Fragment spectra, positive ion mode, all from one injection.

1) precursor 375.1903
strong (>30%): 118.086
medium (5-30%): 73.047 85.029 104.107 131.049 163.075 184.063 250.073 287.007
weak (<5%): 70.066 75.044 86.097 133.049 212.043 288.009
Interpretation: Candidate ion formulas, none certain: C20H27N2O5+, score 0.21. Fragments with one fitting formula: 118.086 C5H12NO2+, 104.107 C5H14NO+, 85.029 C4H5O2+. Observed at 102 s.

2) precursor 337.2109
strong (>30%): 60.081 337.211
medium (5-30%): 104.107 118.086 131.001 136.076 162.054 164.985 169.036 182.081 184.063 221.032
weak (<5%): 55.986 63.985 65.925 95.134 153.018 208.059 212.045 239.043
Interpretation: Candidate ion formulas, none certain: C18H29N2O4+, score 0.57. The first would be C18H28N2O4 as [M+H]+. If C18H29N2O4+: peaks explained: 208.059 C10H10NO4+, 182.081 C9H12NO3+, 162.054 C9H8NO2+, 153.018 C7H5O4+, 136.076 C8H10NO+, 118.086 C5H12NO2+, 104.107 C5H14NO+, 60.081 C3H10N+. Observed at 103 s.

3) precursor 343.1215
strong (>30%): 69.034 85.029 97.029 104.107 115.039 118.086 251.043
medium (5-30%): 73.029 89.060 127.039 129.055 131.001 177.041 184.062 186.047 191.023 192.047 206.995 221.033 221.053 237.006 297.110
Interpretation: Ion C12H23O11+, likely [M+H]+ of C12H22O11; structure open. Observed at 104 s.
Peak formulas, by exact mass: 69.034 = C4H5O+; 73.029 = C3H5O2+; 85.029 = C4H5O2+; 89.060 = C4H9O2+; 97.029 = C5H5O2+; 115.039 = C5H7O3+; 127.039 = C6H7O3+; 129.055 = C6H9O3+

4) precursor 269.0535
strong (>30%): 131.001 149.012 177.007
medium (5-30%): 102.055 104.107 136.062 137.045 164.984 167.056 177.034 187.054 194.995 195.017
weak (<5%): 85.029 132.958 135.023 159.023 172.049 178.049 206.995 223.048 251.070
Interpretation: Reads as metal adduct ion. This scan alone may not settle the call. Observed at 105 s.

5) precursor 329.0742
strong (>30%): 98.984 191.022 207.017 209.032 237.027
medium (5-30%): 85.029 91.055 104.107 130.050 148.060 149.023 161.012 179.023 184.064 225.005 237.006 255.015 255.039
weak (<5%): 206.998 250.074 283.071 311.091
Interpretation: Fragments with one fitting formula: 130.050 C5H8NO3+, 104.107 C5H14NO+, 91.055 C7H7+, 85.029 C4H5O2+. Observed at 107 s.

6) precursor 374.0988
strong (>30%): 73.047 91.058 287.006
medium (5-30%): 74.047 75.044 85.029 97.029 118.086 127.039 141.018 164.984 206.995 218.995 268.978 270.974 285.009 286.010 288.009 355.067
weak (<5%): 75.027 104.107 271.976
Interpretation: Reads as metal adduct ion. Observed at 109 s.

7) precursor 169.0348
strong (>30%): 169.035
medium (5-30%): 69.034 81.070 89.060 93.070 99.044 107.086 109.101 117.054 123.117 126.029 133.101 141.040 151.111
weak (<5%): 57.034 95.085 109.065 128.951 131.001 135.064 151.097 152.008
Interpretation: Ion C5H5N4O3+, likely [M+H]+ of C5H4N4O3; structure open. Observed at 110 s.

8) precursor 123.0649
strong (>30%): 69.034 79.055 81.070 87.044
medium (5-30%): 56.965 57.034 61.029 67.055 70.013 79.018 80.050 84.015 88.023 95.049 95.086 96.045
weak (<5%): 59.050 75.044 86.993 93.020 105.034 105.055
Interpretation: Mass differences fit 2 H2O to 87.044, 3 H2O to 69.034. Fragments with one fitting formula: 61.029 C2H5O2+, 57.034 C3H5O+. Observed at 113 s.

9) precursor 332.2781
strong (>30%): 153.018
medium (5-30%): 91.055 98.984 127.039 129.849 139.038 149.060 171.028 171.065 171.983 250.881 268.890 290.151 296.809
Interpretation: Tentative composition C18H38NO4+. This scan alone may not settle the call. Observed at 133 s.

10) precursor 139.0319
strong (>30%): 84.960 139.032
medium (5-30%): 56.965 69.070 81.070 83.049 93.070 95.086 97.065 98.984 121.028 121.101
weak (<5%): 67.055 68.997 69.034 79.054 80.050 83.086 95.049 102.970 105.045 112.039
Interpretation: Mass differences fit H2S to 105.045. Fragments with one fitting formula: 105.045 C6H5N2+, 79.054 C6H7+. Observed at 137 s.

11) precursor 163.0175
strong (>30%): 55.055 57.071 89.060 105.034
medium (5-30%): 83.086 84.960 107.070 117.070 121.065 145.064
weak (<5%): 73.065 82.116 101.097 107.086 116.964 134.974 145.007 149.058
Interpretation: Fragments with one fitting formula: 55.055 C4H7+. Observed at 139 s.

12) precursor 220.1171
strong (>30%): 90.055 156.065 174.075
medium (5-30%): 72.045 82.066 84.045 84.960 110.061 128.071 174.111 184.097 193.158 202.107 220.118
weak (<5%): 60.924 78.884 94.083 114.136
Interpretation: Likely pantothenic acid, CC(C)(CO)C(O)C(=O)NCCC(=O)O (C9H17NO5, [M+H]+). Observed at 139 s.
Chance of each structure for C9H17NO5 [M+H]+: 0.70 pantothenic acid, CC(C)(CO)C(O)C(=O)NCCC(=O)O; 0.30 other
Peak formulas, by exact mass: 72.045 = C3H6NO+ (loss of C6H12O4); 82.066 = C5H8N+ (loss of C4H10O5); 84.045 = C4H6NO+ (loss of C5H12O4); 90.055 = C3H8NO2+ (loss of C6H10O3); 110.061 = C6H8NO+ (loss of C3H10O4); 128.071 = C6H10NO2+ (loss of C3H8O3); 156.065 = C7H10NO3+ (loss of C2H8O2); 174.075 = C7H12NO4+ (loss of C2H6O); 184.097 = C9H14NO3+ (loss of 2 H2O); 202.107 = C9H16NO4+ (loss of H2O); 220.118 = C9H18NO5+ (precursor)

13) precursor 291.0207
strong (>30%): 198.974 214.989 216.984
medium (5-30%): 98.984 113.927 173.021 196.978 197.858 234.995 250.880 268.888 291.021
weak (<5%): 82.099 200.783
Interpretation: Tentative composition C14H9FO4P+. Observed at 140 s.

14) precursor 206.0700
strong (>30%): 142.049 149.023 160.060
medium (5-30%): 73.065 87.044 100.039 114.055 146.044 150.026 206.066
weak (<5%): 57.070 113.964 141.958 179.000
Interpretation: Fragments with one fitting formula: 114.055 C5H8NO2+, 100.039 C4H6NO2+, 87.044 C4H7O2+, 73.065 C4H9O+. Observed at 145 s.

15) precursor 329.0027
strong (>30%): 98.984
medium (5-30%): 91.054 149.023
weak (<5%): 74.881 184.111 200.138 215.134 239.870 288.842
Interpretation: Candidate ion formulas, none certain: C12H10O9P+, score 0.27. Fragments with one fitting formula: 91.054 C7H7+. Observed at 148 s.

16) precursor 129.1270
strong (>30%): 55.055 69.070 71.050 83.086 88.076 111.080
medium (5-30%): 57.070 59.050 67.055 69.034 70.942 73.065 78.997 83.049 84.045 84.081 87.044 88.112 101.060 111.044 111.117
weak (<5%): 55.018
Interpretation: Mass differences fit H2O to 111.117, C2H6O to 83.086, C4H8 to 73.065. Fragments with one fitting formula: 111.117 C8H15+, 88.112 C5H14N+, 84.081 C5H10N+, 83.086 C6H11+, 73.065 C4H9O+, 71.050 C4H7O+, 69.070 C5H9+, 59.050 C3H7O+, 57.070 C4H9+, 55.055 C4H7+. Observed at 174 s.

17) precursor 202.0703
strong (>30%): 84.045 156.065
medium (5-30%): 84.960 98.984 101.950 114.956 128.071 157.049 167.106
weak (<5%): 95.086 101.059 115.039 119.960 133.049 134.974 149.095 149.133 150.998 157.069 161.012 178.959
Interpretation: Ion C8H12NO5+, likely [M+H]+ of C8H11NO5; structure open. Class: Carboxylic acids and derivatives. Observed at 179 s.
Chance of each structure for C8H11NO5 [M+H]+: 0.43 1-(1-carboxyethyl)-5-oxopyrrolidine-2-carboxylic acid, CC(C(=O)O)N1C(=O)CCC1C(=O)O; 0.05 1-(2-carboxyethyl)-5-oxopyrrolidine-2-carboxylic acid, O=C(O)CCN1C(=O)CCC1C(=O)O; 0.52 other
Peak formulas, by exact mass: 84.045 = C4H6NO+ (loss of C4H6O4); 128.071 = C6H10NO2+ (loss of C2H2O3); 133.049 = C5H9O4+ (loss of C3H3NO); 156.065 = C7H10NO3+ (loss of CH2O2); 157.049 = C7H9O4+ (loss of CH3NO)

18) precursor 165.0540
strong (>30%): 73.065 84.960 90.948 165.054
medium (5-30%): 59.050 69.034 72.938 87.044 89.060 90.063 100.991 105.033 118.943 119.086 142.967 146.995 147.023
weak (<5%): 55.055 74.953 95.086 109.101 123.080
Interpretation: Tentative composition C9H9O3+. This scan alone may not settle the call. Observed at 210 s.

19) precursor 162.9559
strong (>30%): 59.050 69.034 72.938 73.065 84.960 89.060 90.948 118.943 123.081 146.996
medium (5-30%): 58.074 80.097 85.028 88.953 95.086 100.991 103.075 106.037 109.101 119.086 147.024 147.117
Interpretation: Unknown. Observed at 214 s.

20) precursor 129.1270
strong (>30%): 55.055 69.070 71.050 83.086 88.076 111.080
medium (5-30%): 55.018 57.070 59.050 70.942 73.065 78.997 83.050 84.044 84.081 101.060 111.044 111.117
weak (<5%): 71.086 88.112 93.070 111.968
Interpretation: Mass differences fit H2O to 111.117, C2H6O to 83.086, C4H8 to 73.065. Fragments with one fitting formula: 111.117 C8H15+, 84.081 C5H10N+, 83.086 C6H11+, 73.065 C4H9O+, 71.050 C4H7O+, 69.070 C5H9+, 59.050 C3H7O+, 57.070 C4H9+, 55.055 C4H7+. Observed at 243 s.

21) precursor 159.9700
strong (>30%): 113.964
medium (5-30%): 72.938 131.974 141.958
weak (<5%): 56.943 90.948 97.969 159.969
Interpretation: Reads as inorganic or metal-containing ion. Observed at 247 s.

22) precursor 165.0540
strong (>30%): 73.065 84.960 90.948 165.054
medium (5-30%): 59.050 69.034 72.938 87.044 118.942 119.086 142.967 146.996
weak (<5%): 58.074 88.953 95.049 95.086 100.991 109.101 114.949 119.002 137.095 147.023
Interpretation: Tentative composition C9H9O3+. This scan alone may not settle the call. Observed at 266 s.

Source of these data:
Organisms in the study include: Bacteria, Fungi
MS platform: Q Exactive Plus
Preparation in this study: Swabs preserved in 50% ethanol; HPLC-MS/MS on Q Exactive, XBridge BEH Shield RP18 column, water/acetonitrile with 0.1% formic acid, positive mode, HCD MS2; Compound Discoverer processing.
Run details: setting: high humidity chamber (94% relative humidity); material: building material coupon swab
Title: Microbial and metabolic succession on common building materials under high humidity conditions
Tags: metabolomics, built environment
